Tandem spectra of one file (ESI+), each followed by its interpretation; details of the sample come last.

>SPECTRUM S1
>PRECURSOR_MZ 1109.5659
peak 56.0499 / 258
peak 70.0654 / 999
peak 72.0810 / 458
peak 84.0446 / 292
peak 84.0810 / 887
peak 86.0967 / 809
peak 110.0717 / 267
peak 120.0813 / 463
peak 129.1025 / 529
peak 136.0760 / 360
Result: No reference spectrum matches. No confident formula. By mass alone: 120.0813 C8H10N+, 86.0967 C5H12N+, 84.0810 C5H10N+, 84.0446 C4H6NO+, 72.0810 C4H10N+, 70.0654 C4H8N+, 56.0499 C3H6N+. Commonly read as 120.0813 (phenylalanine immonium), 86.0967 (leucine or isoleucine immonium), 84.0810 (lysine or pipecolate immonium), though other structures fit. Eluted at 5.4 min.

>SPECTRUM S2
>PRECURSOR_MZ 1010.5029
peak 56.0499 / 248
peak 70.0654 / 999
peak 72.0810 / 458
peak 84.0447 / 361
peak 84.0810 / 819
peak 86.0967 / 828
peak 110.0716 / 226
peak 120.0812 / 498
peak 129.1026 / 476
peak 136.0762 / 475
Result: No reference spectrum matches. No confident formula. By mass alone: 120.0812 C8H10N+, 86.0967 C5H12N+, 84.0810 C5H10N+, 84.0447 C4H6NO+, 72.0810 C4H10N+, 70.0654 C4H8N+, 56.0499 C3H6N+. Commonly read as 120.0812 (phenylalanine immonium), 86.0967 (leucine or isoleucine immonium), 84.0810 (lysine or pipecolate immonium), though other structures fit. Eluted at 5.4 min.

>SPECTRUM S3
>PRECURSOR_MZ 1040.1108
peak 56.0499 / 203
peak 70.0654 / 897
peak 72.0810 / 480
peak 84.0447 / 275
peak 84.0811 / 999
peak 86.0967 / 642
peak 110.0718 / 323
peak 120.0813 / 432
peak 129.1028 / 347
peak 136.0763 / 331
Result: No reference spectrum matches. No confident formula. By mass alone: 120.0813 C8H10N+, 86.0967 C5H12N+, 84.0811 C5H10N+, 84.0447 C4H6NO+, 72.0810 C4H10N+, 70.0654 C4H8N+, 56.0499 C3H6N+. Commonly read as 120.0813 (phenylalanine immonium), 86.0967 (leucine or isoleucine immonium), 84.0811 (lysine or pipecolate immonium), though other structures fit. Eluted at 5.5 min.

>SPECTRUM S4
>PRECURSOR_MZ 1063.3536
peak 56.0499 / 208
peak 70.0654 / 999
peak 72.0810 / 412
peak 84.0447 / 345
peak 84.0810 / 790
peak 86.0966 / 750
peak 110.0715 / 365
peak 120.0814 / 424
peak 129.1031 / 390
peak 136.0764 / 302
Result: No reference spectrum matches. No confident formula. By mass alone: 129.1031 C6H13N2O+, 120.0814 C8H10N+, 86.0966 C5H12N+, 84.0810 C5H10N+, 84.0447 C4H6NO+, 72.0810 C4H10N+, 70.0654 C4H8N+, 56.0499 C3H6N+. Commonly read as 120.0814 (phenylalanine immonium), 86.0966 (leucine or isoleucine immonium), 84.0810 (lysine or pipecolate immonium), though other structures fit. Eluted at 5.5 min.

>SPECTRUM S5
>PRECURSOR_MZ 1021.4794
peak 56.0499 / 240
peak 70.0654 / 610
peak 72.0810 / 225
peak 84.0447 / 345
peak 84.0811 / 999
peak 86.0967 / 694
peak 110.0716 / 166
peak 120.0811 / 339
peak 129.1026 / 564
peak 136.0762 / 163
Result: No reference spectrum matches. No confident formula. By mass alone: 120.0811 C8H10N+, 86.0967 C5H12N+, 84.0811 C5H10N+, 84.0447 C4H6NO+, 72.0810 C4H10N+, 70.0654 C4H8N+, 56.0499 C3H6N+. Commonly read as 120.0811 (phenylalanine immonium), 86.0967 (leucine or isoleucine immonium), 84.0811 (lysine or pipecolate immonium), though other structures fit. Eluted at 5.5 min.

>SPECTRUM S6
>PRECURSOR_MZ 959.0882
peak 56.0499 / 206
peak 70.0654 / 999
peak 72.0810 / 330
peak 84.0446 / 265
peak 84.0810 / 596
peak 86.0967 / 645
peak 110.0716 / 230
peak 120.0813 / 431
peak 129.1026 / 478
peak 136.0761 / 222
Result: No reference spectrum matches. No confident formula. By mass alone: 120.0813 C8H10N+, 86.0967 C5H12N+, 84.0810 C5H10N+, 84.0446 C4H6NO+, 72.0810 C4H10N+, 70.0654 C4H8N+, 56.0499 C3H6N+. Commonly read as 120.0813 (phenylalanine immonium), 86.0967 (leucine or isoleucine immonium), 84.0810 (lysine or pipecolate immonium), though other structures fit. Eluted at 5.5 min.

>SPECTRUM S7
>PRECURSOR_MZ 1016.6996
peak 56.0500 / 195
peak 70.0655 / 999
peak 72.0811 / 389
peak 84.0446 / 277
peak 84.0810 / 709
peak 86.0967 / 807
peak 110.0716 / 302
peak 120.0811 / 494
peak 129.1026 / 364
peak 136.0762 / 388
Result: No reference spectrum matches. No confident formula. By mass alone: 120.0811 C8H10N+, 86.0967 C5H12N+, 84.0810 C5H10N+, 84.0446 C4H6NO+, 72.0811 C4H10N+, 70.0655 C4H8N+, 56.0500 C3H6N+. Commonly read as 120.0811 (phenylalanine immonium), 86.0967 (leucine or isoleucine immonium), 84.0810 (lysine or pipecolate immonium), though other structures fit. Eluted at 5.5 min.

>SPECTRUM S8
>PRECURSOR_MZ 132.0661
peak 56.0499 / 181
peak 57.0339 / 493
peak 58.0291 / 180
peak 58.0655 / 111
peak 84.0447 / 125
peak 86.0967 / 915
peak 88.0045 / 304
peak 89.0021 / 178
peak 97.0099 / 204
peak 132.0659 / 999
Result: The ion is C5H10NO3+. Eluted at 5.5 min.

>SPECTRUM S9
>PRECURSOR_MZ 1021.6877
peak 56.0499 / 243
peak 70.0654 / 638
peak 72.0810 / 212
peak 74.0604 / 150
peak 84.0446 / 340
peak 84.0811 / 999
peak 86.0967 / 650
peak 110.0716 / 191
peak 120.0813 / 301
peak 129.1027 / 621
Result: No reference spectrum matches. No confident formula. By mass alone: 120.0813 C8H10N+, 86.0967 C5H12N+, 84.0811 C5H10N+, 84.0446 C4H6NO+, 74.0604 C3H8NO+, 72.0810 C4H10N+, 70.0654 C4H8N+, 56.0499 C3H6N+. Commonly read as 120.0813 (phenylalanine immonium), 86.0967 (leucine or isoleucine immonium), 84.0811 (lysine or pipecolate immonium), though other structures fit. Eluted at 5.5 min.

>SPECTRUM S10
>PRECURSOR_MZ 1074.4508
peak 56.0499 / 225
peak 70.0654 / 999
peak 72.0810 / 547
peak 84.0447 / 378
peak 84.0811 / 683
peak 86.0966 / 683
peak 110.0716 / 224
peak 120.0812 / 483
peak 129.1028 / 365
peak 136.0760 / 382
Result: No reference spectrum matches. No confident formula. By mass alone: 120.0812 C8H10N+, 86.0966 C5H12N+, 84.0811 C5H10N+, 84.0447 C4H6NO+, 72.0810 C4H10N+, 70.0654 C4H8N+, 56.0499 C3H6N+. Commonly read as 120.0812 (phenylalanine immonium), 86.0966 (leucine or isoleucine immonium), 84.0811 (lysine or pipecolate immonium), though other structures fit. Eluted at 5.5 min.

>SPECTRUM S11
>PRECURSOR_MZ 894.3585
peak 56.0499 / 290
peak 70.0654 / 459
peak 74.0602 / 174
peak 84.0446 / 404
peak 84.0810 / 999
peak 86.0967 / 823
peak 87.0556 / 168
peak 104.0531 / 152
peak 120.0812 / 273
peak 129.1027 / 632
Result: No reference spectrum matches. No confident formula. By mass alone: 120.0812 C8H10N+, 87.0556 C3H7N2O+, 86.0967 C5H12N+, 84.0810 C5H10N+, 84.0446 C4H6NO+, 74.0602 C3H8NO+, 70.0654 C4H8N+, 56.0499 C3H6N+. Commonly read as 120.0812 (phenylalanine immonium), 86.0967 (leucine or isoleucine immonium), 84.0810 (lysine or pipecolate immonium), though other structures fit. Eluted at 5.5 min.

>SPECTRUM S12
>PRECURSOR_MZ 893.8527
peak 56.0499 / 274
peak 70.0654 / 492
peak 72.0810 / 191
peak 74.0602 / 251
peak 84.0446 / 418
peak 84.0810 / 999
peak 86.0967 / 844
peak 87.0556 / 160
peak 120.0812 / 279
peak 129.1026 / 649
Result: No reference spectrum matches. No confident formula. By mass alone: 120.0812 C8H10N+, 87.0556 C3H7N2O+, 86.0967 C5H12N+, 84.0810 C5H10N+, 84.0446 C4H6NO+, 74.0602 C3H8NO+, 72.0810 C4H10N+, 70.0654 C4H8N+, 56.0499 C3H6N+. Commonly read as 120.0812 (phenylalanine immonium), 86.0967 (leucine or isoleucine immonium), 84.0810 (lysine or pipecolate immonium), though other structures fit. Eluted at 5.5 min.

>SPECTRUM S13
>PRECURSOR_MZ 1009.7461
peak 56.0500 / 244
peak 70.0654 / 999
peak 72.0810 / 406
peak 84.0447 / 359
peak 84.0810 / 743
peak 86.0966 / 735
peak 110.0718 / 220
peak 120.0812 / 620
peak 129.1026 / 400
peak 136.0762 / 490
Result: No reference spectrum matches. No confident formula. By mass alone: 120.0812 C8H10N+, 86.0966 C5H12N+, 84.0810 C5H10N+, 84.0447 C4H6NO+, 72.0810 C4H10N+, 70.0654 C4H8N+, 56.0500 C3H6N+. Commonly read as 120.0812 (phenylalanine immonium), 86.0966 (leucine or isoleucine immonium), 84.0810 (lysine or pipecolate immonium), though other structures fit. Eluted at 5.5 min.

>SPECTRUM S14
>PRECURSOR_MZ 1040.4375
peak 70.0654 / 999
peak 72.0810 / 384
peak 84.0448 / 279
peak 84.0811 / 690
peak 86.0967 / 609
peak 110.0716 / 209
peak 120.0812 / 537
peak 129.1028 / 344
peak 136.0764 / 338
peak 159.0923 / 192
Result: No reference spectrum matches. No confident formula. By mass alone: 136.0764 C8H10NO+, 120.0812 C8H10N+, 86.0967 C5H12N+, 84.0811 C5H10N+, 84.0448 C4H6NO+, 72.0810 C4H10N+, 70.0654 C4H8N+. Commonly read as 136.0764 (tyrosine immonium), 120.0812 (phenylalanine immonium), 86.0967 (leucine or isoleucine immonium), though other structures fit. Eluted at 5.5 min.

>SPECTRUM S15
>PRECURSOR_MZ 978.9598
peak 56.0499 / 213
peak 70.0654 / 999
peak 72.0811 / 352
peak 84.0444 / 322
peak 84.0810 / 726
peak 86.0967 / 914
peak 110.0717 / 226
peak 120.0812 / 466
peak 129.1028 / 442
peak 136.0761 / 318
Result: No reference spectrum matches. No confident formula. By mass alone: 120.0812 C8H10N+, 86.0967 C5H12N+, 84.0810 C5H10N+, 84.0444 C4H6NO+, 72.0811 C4H10N+, 70.0654 C4H8N+, 56.0499 C3H6N+. Commonly read as 120.0812 (phenylalanine immonium), 86.0967 (leucine or isoleucine immonium), 84.0810 (lysine or pipecolate immonium), though other structures fit. Eluted at 5.6 min.

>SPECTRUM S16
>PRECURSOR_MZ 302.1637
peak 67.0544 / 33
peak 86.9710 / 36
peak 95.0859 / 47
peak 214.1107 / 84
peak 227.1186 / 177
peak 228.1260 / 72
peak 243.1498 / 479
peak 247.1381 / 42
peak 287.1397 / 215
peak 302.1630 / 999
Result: Likely calcium adduct ion: CaC11H26N4O3+. Confidence 0.51. Eluted at 5.6 min.

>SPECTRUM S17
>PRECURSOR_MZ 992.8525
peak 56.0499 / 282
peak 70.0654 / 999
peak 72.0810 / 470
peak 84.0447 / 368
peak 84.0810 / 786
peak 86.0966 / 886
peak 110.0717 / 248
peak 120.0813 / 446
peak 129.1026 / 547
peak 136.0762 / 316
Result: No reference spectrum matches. No confident formula. By mass alone: 120.0813 C8H10N+, 86.0966 C5H12N+, 84.0810 C5H10N+, 84.0447 C4H6NO+, 72.0810 C4H10N+, 70.0654 C4H8N+, 56.0499 C3H6N+. Commonly read as 120.0813 (phenylalanine immonium), 86.0966 (leucine or isoleucine immonium), 84.0810 (lysine or pipecolate immonium), though other structures fit. Eluted at 5.6 min.

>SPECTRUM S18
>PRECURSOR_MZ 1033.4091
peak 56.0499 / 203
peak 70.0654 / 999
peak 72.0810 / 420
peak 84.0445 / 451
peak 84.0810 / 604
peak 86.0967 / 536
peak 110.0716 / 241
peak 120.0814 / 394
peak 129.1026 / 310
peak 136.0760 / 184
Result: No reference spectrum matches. No confident formula. By mass alone: 120.0814 C8H10N+, 86.0967 C5H12N+, 84.0810 C5H10N+, 84.0445 C4H6NO+, 72.0810 C4H10N+, 70.0654 C4H8N+, 56.0499 C3H6N+. Commonly read as 120.0814 (phenylalanine immonium), 86.0967 (leucine or isoleucine immonium), 84.0810 (lysine or pipecolate immonium), though other structures fit. Eluted at 5.6 min.

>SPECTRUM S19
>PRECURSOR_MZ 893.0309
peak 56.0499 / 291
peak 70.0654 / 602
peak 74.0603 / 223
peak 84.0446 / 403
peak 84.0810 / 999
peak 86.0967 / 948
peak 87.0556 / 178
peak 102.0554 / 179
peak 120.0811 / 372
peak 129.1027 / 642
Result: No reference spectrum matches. No confident formula. By mass alone: 120.0811 C8H10N+, 102.0554 C4H8NO2+, 87.0556 C3H7N2O+, 86.0967 C5H12N+, 84.0810 C5H10N+, 84.0446 C4H6NO+, 74.0603 C3H8NO+, 70.0654 C4H8N+, 56.0499 C3H6N+. Commonly read as 120.0811 (phenylalanine immonium), 86.0967 (leucine or isoleucine immonium), 84.0810 (lysine or pipecolate immonium), though other structures fit. Eluted at 5.7 min.

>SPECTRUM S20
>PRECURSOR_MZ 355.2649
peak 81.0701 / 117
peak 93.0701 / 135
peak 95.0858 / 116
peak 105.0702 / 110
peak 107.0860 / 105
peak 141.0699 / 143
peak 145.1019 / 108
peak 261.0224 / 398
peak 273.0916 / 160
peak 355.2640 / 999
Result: Best ion formula, uncertain: C24H35O2+. Confidence 0.71. Eluted at 5.7 min.
Structure candidates for C24H38O4 [M+H-2H2O]+, most likely first: Apocholic acid, CC(CCC(=O)O)C1CCC2=C3CCC4CC(O)CCC4(C)C3CC(O)C21C (0.30) | CC(CCC(=O)O)C1CCC2C3C(O)CC4=CCCCC4(C)C3CC(O)C12C (0.06) | not listed (0.64)
Peak formulas, by exact mass: 81.0701 C6H9+ | 93.0701 C7H9+ | 95.0858 C7H11+ | 105.0702 C8H9+ | 107.0860 C8H11+ | 141.0699 C11H9+ | 145.1019 C11H13+ | 355.2640 C24H35O2+ (precursor)

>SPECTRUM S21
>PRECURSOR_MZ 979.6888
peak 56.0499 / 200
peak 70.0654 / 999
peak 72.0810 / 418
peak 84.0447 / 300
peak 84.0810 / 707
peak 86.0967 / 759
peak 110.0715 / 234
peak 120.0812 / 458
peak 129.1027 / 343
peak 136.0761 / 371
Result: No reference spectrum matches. No confident formula. By mass alone: 120.0812 C8H10N+, 86.0967 C5H12N+, 84.0810 C5H10N+, 84.0447 C4H6NO+, 72.0810 C4H10N+, 70.0654 C4H8N+, 56.0499 C3H6N+. Commonly read as 120.0812 (phenylalanine immonium), 86.0967 (leucine or isoleucine immonium), 84.0810 (lysine or pipecolate immonium), though other structures fit. Eluted at 5.7 min.

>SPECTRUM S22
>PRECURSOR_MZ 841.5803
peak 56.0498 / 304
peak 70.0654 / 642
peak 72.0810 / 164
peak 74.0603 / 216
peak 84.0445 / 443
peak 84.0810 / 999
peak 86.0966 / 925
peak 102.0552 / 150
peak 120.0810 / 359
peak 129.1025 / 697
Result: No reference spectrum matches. No confident formula. By mass alone: 120.0810 C8H10N+, 102.0552 C4H8NO2+, 86.0966 C5H12N+, 84.0810 C5H10N+, 84.0445 C4H6NO+, 74.0603 C3H8NO+, 72.0810 C4H10N+, 70.0654 C4H8N+, 56.0498 C3H6N+. Commonly read as 120.0810 (phenylalanine immonium), 86.0966 (leucine or isoleucine immonium), 84.0810 (lysine or pipecolate immonium), though other structures fit. Eluted at 5.7 min.

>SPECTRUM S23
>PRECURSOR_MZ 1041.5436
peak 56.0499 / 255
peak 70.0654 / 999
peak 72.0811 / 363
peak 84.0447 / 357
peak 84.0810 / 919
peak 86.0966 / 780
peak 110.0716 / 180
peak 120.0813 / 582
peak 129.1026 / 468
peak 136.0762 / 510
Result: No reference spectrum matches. No confident formula. By mass alone: 120.0813 C8H10N+, 86.0966 C5H12N+, 84.0810 C5H10N+, 84.0447 C4H6NO+, 72.0811 C4H10N+, 70.0654 C4H8N+, 56.0499 C3H6N+. Commonly read as 120.0813 (phenylalanine immonium), 86.0966 (leucine or isoleucine immonium), 84.0810 (lysine or pipecolate immonium), though other structures fit. Eluted at 5.8 min.

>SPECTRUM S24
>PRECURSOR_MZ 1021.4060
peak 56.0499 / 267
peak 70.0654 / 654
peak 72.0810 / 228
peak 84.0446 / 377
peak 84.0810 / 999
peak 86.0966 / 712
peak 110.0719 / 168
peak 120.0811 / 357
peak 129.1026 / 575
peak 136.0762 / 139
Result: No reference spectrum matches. No confident formula. By mass alone: 120.0811 C8H10N+, 86.0966 C5H12N+, 84.0810 C5H10N+, 84.0446 C4H6NO+, 72.0810 C4H10N+, 70.0654 C4H8N+, 56.0499 C3H6N+. Commonly read as 120.0811 (phenylalanine immonium), 86.0966 (leucine or isoleucine immonium), 84.0810 (lysine or pipecolate immonium), though other structures fit. Eluted at 5.8 min.

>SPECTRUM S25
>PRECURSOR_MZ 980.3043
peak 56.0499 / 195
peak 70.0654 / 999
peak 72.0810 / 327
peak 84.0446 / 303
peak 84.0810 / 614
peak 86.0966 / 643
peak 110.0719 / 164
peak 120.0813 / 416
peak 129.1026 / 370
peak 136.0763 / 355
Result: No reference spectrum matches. No confident formula. By mass alone: 120.0813 C8H10N+, 86.0966 C5H12N+, 84.0810 C5H10N+, 84.0446 C4H6NO+, 72.0810 C4H10N+, 70.0654 C4H8N+, 56.0499 C3H6N+. Commonly read as 120.0813 (phenylalanine immonium), 86.0966 (leucine or isoleucine immonium), 84.0810 (lysine or pipecolate immonium), though other structures fit. Eluted at 5.8 min.

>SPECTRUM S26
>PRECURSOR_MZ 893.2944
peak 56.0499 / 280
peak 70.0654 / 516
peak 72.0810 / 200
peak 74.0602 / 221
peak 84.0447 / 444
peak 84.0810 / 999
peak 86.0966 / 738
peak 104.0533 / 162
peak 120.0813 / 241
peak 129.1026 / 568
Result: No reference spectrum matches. No confident formula. By mass alone: 120.0813 C8H10N+, 86.0966 C5H12N+, 84.0810 C5H10N+, 84.0447 C4H6NO+, 74.0602 C3H8NO+, 72.0810 C4H10N+, 70.0654 C4H8N+, 56.0499 C3H6N+. Commonly read as 120.0813 (phenylalanine immonium), 86.0966 (leucine or isoleucine immonium), 84.0810 (lysine or pipecolate immonium), though other structures fit. Eluted at 5.8 min.

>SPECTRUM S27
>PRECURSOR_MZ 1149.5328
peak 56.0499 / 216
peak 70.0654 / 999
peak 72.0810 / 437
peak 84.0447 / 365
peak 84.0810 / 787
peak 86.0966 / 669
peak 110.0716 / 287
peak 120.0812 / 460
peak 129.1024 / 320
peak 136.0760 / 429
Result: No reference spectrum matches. No confident formula. By mass alone: 120.0812 C8H10N+, 86.0966 C5H12N+, 84.0810 C5H10N+, 84.0447 C4H6NO+, 72.0810 C4H10N+, 70.0654 C4H8N+, 56.0499 C3H6N+. Commonly read as 120.0812 (phenylalanine immonium), 86.0966 (leucine or isoleucine immonium), 84.0810 (lysine or pipecolate immonium), though other structures fit. Eluted at 5.9 min.

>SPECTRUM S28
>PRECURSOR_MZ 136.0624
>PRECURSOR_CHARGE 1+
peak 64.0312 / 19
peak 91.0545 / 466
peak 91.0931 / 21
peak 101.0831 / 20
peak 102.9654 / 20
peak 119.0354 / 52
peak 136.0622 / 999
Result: Best ion formula, uncertain: C5H6N5+. Eluted at 5.9 min.

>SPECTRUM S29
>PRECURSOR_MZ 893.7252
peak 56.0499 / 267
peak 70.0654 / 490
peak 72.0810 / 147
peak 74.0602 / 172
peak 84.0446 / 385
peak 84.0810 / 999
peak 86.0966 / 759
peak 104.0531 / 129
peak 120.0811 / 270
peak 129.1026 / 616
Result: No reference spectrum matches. No confident formula. By mass alone: 120.0811 C8H10N+, 86.0966 C5H12N+, 84.0810 C5H10N+, 84.0446 C4H6NO+, 74.0602 C3H8NO+, 72.0810 C4H10N+, 70.0654 C4H8N+, 56.0499 C3H6N+. Commonly read as 120.0811 (phenylalanine immonium), 86.0966 (leucine or isoleucine immonium), 84.0810 (lysine or pipecolate immonium), though other structures fit. Eluted at 6.0 min.

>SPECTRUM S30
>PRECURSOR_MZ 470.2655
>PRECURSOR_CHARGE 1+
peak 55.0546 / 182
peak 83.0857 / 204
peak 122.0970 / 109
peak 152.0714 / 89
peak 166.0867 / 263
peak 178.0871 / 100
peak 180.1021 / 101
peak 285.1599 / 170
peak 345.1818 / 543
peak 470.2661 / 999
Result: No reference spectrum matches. No confident formula. By mass alone: 152.0714 C8H10NO2+, 122.0970 C8H12N+, 83.0857 C6H11+, 55.0546 C4H7+. Eluted at 6.0 min.

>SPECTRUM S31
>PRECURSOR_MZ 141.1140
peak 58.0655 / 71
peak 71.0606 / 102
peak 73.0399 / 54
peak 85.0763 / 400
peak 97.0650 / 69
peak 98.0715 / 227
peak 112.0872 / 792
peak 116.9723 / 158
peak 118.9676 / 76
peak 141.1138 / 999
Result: [M+H]+ of C6H12N4, probably Methenamine, C1N2CN3CN1CN(C2)C3. Class: Diazinanes. Confidence 0.87. Eluted at 6.0 min.
Structure candidates for C6H12N4 [M+H]+, most likely first: Methenamine, C1N2CN3CN1CN(C2)C3 (0.87) | not listed (0.13)
Peak formulas, by exact mass: 58.0655 C3H8N+ (C3H5N3 lost) | 71.0606 C3H7N2+ (C3H6N2 lost) | 85.0763 C4H9N2+ (C2H4N2 lost) | 98.0715 C4H8N3+ (C2H5N lost) | 112.0872 C5H10N3+ (CH3N lost) | 141.1138 C6H13N4+ (precursor)

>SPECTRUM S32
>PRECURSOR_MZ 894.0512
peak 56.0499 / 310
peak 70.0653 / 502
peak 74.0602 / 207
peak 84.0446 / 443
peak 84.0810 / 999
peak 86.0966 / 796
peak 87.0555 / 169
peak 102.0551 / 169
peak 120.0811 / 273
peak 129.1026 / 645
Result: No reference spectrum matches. No confident formula. By mass alone: 120.0811 C8H10N+, 102.0551 C4H8NO2+, 87.0555 C3H7N2O+, 86.0966 C5H12N+, 84.0810 C5H10N+, 84.0446 C4H6NO+, 74.0602 C3H8NO+, 70.0653 C4H8N+, 56.0499 C3H6N+. Commonly read as 120.0811 (phenylalanine immonium), 86.0966 (leucine or isoleucine immonium), 84.0810 (lysine or pipecolate immonium), though other structures fit. Eluted at 6.2 min.

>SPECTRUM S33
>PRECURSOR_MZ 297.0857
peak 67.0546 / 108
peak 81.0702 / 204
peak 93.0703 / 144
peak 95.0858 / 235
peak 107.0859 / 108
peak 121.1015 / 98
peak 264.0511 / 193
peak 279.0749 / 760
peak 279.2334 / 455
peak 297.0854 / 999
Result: Tentatively Flunixin, Cc1c(Nc2ncccc2C(=O)O)cccc1C(F)(F)F (C14H11F3N2O2, [M+H]+). Confidence 0.59. Eluted at 6.7 min.
Structure candidates for C14H11F3N2O2 [M+H]+, most likely first: Flunixin, Cc1c(Nc2ncccc2C(=O)O)cccc1C(F)(F)F (0.59) | Cc1ccc(C(F)(F)F)cc1Nc1ncccc1C(=O)O (0.04) | not listed (0.37)
Peak formulas, by exact mass: 67.0546 C5H7+ | 81.0702 C6H9+ | 95.0858 C7H11+ | 264.0511 C13H7F3N2O+• | 279.0749 C14H10F3N2O+ (H2O lost) | 297.0854 C14H12F3N2O2+ (precursor)

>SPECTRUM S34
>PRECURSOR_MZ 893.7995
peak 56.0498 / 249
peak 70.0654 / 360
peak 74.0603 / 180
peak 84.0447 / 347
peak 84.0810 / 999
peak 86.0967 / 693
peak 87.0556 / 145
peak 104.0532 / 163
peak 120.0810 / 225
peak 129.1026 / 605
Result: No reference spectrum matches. No confident formula. By mass alone: 120.0810 C8H10N+, 87.0556 C3H7N2O+, 86.0967 C5H12N+, 84.0810 C5H10N+, 84.0447 C4H6NO+, 74.0603 C3H8NO+, 70.0654 C4H8N+, 56.0498 C3H6N+. Commonly read as 120.0810 (phenylalanine immonium), 86.0967 (leucine or isoleucine immonium), 84.0810 (lysine or pipecolate immonium), though other structures fit. Eluted at 6.8 min.

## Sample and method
Organism: Mus musculus
Instrument: Q Exactive
Study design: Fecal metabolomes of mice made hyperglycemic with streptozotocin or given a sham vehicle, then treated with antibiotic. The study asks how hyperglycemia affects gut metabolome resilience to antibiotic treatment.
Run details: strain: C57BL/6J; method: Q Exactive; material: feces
Dataset: Hyperglycemic Gut Antibiotic Resilience
